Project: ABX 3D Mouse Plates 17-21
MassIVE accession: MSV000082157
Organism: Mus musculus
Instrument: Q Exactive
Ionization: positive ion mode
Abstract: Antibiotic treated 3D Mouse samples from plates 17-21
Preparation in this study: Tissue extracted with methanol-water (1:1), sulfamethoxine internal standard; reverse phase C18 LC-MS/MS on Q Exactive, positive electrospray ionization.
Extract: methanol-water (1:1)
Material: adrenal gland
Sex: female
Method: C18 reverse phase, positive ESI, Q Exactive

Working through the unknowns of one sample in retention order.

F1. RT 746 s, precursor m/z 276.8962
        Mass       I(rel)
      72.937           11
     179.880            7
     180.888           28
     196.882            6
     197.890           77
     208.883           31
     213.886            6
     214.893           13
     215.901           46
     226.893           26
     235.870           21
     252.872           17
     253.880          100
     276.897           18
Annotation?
Likely inorganic or metal-containing ion.

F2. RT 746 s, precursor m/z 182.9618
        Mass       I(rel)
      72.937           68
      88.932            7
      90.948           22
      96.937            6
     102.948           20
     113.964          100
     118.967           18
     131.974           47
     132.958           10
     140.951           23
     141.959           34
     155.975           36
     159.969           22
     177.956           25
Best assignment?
Likely inorganic or metal-containing ion.

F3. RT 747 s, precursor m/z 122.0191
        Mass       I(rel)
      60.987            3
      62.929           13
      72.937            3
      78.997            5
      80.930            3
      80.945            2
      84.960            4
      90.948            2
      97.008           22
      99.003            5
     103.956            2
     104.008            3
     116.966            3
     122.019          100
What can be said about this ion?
Likely inorganic or metal-containing ion. A better scan would help confirm this.

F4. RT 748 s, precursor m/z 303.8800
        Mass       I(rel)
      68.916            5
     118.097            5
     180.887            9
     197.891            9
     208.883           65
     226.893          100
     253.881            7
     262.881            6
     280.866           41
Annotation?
Likely inorganic or metal-containing ion.

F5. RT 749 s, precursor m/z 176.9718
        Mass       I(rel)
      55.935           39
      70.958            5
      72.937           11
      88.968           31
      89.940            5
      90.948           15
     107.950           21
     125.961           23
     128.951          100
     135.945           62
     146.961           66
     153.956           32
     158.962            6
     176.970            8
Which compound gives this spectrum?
Likely inorganic or metal-containing ion.

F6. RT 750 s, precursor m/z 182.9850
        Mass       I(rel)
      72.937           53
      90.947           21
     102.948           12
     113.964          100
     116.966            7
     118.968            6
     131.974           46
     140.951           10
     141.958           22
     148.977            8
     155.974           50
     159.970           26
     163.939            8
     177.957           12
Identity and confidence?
Likely inorganic or metal-containing ion.
